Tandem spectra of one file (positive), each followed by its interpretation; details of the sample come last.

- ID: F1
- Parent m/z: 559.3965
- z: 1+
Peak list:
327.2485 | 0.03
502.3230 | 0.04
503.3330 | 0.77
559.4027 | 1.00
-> Neutral losses: C4H8 to 503.3330. Tentative formulas, best first: C32H56NaO6+ (78% of fragment height). RT 11.9 min.

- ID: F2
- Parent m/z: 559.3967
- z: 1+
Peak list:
123.0412 | 0.09 C5H8NaO2+
337.2342 | 0.54 C18H34NaO4+
338.2375 | 0.10
447.2707 | 0.08 C24H40NaO6+ (loss of C8H16)
502.3255 | 0.05
503.3329 | 1.00 C28H48NaO6+ (loss of C4H8)
504.3365 | 0.28
559.3946 | 0.28 C32H56NaO6+ precursor
-> C32H56NaO6+; most likely C32H56O6 as [M+Na]+. No structure assigned. (p = 0.74). RT 12.4 min.

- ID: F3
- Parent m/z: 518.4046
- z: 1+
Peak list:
50.0194 | 0.06
57.0696 | 0.46 C4H9+
59.9244 | 0.06
69.9368 | 0.06
71.0855 | 0.13 C5H11+
85.1011 | 0.15 C6H13+
89.0592 | 0.62
119.9754 | 0.06
128.1066 | 0.28 C7H14NO+
129.0905 | 0.18 C7H13O2+
142.8188 | 0.07
157.0121 | 0.06 C6H5O5+
197.1530 | 1.00 C12H21O2+
217.1433 | 0.12 C11H21O4+
243.2322 | 0.26
249.8028 | 0.07
283.2253 | 0.06 C17H31O3+
285.2061 | 0.26 C16H29O4+
308.9285 | 0.08
371.3135 | 0.45 C22H43O4+ (loss of C6H13NO3)
383.0540 | 0.07
432.4560 | 0.07
436.3186 | 0.07
461.3214 | 0.40
462.3277 | 0.43
467.3513 | 0.07
480.3771 | 0.14
-> Ion formula probably C28H56NO7+. (p = 0.60). RT 12.1 min.

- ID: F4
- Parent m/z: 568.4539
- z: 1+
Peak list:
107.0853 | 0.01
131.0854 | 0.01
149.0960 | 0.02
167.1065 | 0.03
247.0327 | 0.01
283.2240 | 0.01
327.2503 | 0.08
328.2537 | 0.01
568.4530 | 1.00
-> Fragments with one fitting formula: 167.1065 C10H15O2+, 149.0960 C10H13O+, 131.0854 C10H11+, 107.0853 C8H11+. Tentative formulas, best first: C31H63NNaO6+ (81% of fragment height). RT 11.3 min.

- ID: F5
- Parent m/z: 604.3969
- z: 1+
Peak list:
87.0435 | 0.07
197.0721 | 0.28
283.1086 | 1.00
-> Tentative formulas, best first: C31H59NO8P+ (100% of fragment height). Top candidate: [M+H]+ of C31H58NO8P. Assuming C31H59NO8P+: main product ions: 283.1086 C14H20O4P+, 87.0435 C4H7O2+. RT 11.3 min.

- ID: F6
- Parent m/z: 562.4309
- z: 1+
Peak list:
55.0203 | 0.11
57.0703 | 0.72 C4H9+
71.0852 | 0.45 C5H11+
85.1007 | 1.00 C6H13+
89.0596 | 0.37
97.1008 | 0.12 C7H13+
99.1167 | 0.28 C7H15+
113.0960 | 0.18 C7H13O+
117.0908 | 0.30 C6H13O2+
128.1065 | 0.47 C7H14NO+
129.0906 | 0.44 C7H13O2+
133.0864 | 0.20
155.1064 | 0.25 C9H15O2+
155.1792 | 0.45 C11H23+
157.1225 | 0.21 C9H17O2+
177.1636 | 0.13 C13H21+
197.1525 | 0.12 C12H21O2+
199.2060 | 0.30
227.2281 | 0.10
240.2332 | 0.11
242.2909 | 0.10
283.2237 | 0.45
287.2565 | 0.39 C17H35O3+
327.2507 | 0.37 C19H35O4+
360.9520 | 0.11
391.7426 | 0.11
415.3403 | 0.65 C24H47O5+ (loss of C6H13NO3)
524.4034 | 0.14
542.7524 | 0.11
-> Ion formula probably C30H60NO8+. (p = 0.64). RT 12.0 min.

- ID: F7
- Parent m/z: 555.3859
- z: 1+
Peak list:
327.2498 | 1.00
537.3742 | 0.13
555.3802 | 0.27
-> Neutral losses: H2O to 537.3742. Tentative formulas, best first: C29H56NaO8+ (95% of fragment height). Top candidate: [M+Na]+ of C29H56O8. Assuming C29H56NaO8+: fragment formulas: 537.3742 C29H54NaO7+, 327.2498 C17H36NaO4+. RT 11.6 min.

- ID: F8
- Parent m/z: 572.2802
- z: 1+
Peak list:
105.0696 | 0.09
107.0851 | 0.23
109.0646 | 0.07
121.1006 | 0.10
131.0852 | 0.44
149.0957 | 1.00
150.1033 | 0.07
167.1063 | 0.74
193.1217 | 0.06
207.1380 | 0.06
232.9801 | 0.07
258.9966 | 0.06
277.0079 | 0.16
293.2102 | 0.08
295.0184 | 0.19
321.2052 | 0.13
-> Fragments with one fitting formula: 167.1063 C10H15O2+, 149.0957 C10H13O+, 131.0852 C10H11+, 121.1006 C9H13+, 109.0646 C7H9O+, 107.0851 C8H11+, 105.0696 C8H9+. Tentative formulas, best first: C26H42N3O11+ (98% of fragment height). RT 11.5 min.

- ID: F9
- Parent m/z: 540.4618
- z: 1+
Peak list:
219.1737 | 1.00 C15H23O+
283.2255 | 0.05 C17H31O3+
327.2503 | 0.07
-> Ion formula probably C32H62NO5+. (p = 0.64). RT 11.9 min.

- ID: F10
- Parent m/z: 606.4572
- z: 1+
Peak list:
57.0674 | 0.07
57.0702 | 0.47 C4H9+
71.0851 | 0.35 C5H11+
73.0644 | 0.11 C4H9O+
83.0852 | 0.05 C6H11+
85.1007 | 0.48 C6H13+
87.0435 | 0.04 C4H7O2+
89.0592 | 1.00
97.1006 | 0.13 C7H13+
99.1163 | 0.11 C7H15+
107.0698 | 0.10 C4H11O3+
113.0957 | 0.08 C7H13O+
113.1319 | 0.06 C8H17+
117.0907 | 0.17 C6H13O2+
128.1066 | 0.20
129.0905 | 0.35 C7H13O2+
130.0859 | 0.10
133.0854 | 0.10
155.1062 | 0.23 C9H15O2+
155.1790 | 0.13 C11H23+
157.1221 | 0.08 C9H17O2+
177.1117 | 0.38
195.1215 | 0.06 C8H19O5+
199.2052 | 0.04 C13H27O+
240.2312 | 0.06 C15H30NO+
241.1431 | 0.06 C13H21O4+
243.2312 | 0.41 C15H31O2+
244.2350 | 0.06
283.2234 | 0.08
287.2567 | 0.07 C17H35O3+
305.1956 | 0.08 C15H29O6+
327.2496 | 0.08
349.2939 | 0.08 C19H41O5+
459.3669 | 0.45 C26H51O6+ (loss of C6H13NO3)
460.3704 | 0.08
-> Ion formula probably C32H64NO9+. (p = 0.63). RT 11.9 min.

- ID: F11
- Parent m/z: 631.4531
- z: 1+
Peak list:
327.2491 | 0.01 C17H36NaO4+
376.3179 | 0.01
631.4528 | 1.00 C36H64NaO7+ precursor
-> C36H64NaO7+; most likely C36H64O7 as [M+Na]+. No structure assigned. This ion alone may not settle the call. (p = 0.91). RT 11.7 min.

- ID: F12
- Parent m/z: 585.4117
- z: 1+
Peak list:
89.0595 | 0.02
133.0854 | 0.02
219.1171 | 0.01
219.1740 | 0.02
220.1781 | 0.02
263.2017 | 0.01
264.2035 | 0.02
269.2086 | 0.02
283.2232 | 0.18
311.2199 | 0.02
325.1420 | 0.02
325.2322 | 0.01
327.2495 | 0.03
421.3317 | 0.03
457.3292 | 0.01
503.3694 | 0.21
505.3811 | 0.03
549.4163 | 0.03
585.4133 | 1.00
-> Fragments with one fitting formula: 133.0854 C6H13O3+, 89.0595 C4H9O2+. RT 11.9 min.

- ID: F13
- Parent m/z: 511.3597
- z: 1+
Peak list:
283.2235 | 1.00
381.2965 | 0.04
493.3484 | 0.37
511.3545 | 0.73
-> Neutral losses: H2O to 493.3484. Tentative formulas, best first: C27H52NaO7+ (95% of fragment height). Top candidate: [M+Na]+ of C27H52O7. Assuming C27H52NaO7+: fragment formulas: 493.3484 C27H50NaO6+, 381.2965 C21H42NaO4+, 283.2235 C15H32NaO3+. RT 11.6 min.

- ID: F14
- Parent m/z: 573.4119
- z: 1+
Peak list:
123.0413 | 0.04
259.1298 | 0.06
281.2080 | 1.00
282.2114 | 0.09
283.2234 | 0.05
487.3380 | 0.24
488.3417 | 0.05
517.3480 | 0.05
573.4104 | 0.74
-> Tentative formulas, best first: C33H58NaO6+ (83% of fragment height). RT 12.5 min.

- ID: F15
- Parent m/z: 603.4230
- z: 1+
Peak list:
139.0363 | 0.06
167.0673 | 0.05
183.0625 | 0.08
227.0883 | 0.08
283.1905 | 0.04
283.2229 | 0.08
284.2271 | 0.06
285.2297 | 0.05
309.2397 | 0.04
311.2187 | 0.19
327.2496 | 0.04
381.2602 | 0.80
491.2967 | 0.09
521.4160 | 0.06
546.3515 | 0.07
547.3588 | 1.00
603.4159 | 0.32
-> Neutral losses: C4H8 to 547.3588. Tentative formulas, best first: C34H60NaO7+ (92% of fragment height). RT 12.3 min.

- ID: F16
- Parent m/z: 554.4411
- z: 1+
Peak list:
71.9379 | 0.08
79.0816 | 0.08
85.0284 | 0.29 C4H5O2+
96.9364 | 0.08
111.1170 | 0.08 C8H15+
112.1023 | 0.08
197.1633 | 0.09
218.0487 | 0.08
221.1165 | 1.00 C13H17O3+
249.7554 | 0.14
260.7076 | 0.08
283.2246 | 0.36 C17H31O3+
296.1633 | 0.08
321.2068 | 0.21
327.2494 | 0.93
328.2569 | 0.22
341.3036 | 0.08 C21H41O3+
391.1758 | 0.08
446.4456 | 0.08
487.4849 | 0.10
540.6097 | 0.09
-> Ion formula probably C32H60NO6+. (p = 0.71). RT 11.5 min.

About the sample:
Source given for the study: environmental samples
Instrument: Q Exactive
Setting: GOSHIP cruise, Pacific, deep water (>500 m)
Material: deep seawater dissolved organic matter
Data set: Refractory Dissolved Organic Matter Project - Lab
Keywords: dissolved organic matter
